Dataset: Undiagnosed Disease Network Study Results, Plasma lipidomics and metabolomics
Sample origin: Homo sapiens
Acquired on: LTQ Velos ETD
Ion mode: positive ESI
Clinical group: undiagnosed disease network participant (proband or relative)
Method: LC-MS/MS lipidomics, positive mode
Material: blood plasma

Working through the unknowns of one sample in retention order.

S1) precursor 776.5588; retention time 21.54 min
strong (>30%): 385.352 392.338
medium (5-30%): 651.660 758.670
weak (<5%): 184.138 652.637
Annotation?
Ion formula probably C45H79NO7P+.

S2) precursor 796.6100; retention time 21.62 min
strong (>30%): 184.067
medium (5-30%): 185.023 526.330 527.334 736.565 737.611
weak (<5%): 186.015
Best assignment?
Ion formula probably C46H85NO7P+. What was isolated is the M+2 isotope of that ion.

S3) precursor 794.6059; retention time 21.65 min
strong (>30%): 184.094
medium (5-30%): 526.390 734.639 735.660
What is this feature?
Ion formula probably C46H85NO7P+.

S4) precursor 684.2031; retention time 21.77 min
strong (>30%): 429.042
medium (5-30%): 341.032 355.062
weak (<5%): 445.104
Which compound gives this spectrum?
Likely siloxane background ion. A better scan would help confirm this.

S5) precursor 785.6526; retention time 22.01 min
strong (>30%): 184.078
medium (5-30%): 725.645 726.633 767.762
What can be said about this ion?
Composition C45H90N2O6P+; not identified further. A better scan would help confirm this. Much of the strong signal is not assigned to this ion.

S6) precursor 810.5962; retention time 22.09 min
strong (>30%): 146.982 [C2H5NaO4P+] 184.074 605.551 627.533
medium (5-30%): 467.254 [C23H41NaO6P+] 751.525 [C41H77NaO8P+ (C3H9N lost)] 810.600 [C44H86NNaO8P+ precursor]
Which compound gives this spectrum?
Ion formula probably C44H86NNaO8P+. A better scan would help confirm this.

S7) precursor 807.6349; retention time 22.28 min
strong (>30%): 624.570 748.563 [C42H80NNaO6P+ (C3H9N lost)]
medium (5-30%): 146.982 [C2H5NaO4P+]
weak (<5%): 807.636 [C45H89N2NaO6P+ precursor]
Annotation?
Tentatively the lipid SM 40:2;O2 (C45H89N2O6P, [M+Na]+).

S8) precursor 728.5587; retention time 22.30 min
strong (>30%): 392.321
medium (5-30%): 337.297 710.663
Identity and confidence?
Tentatively the lipid PE 36:1 (C41H80NO8P, [M+H-H2O]+).
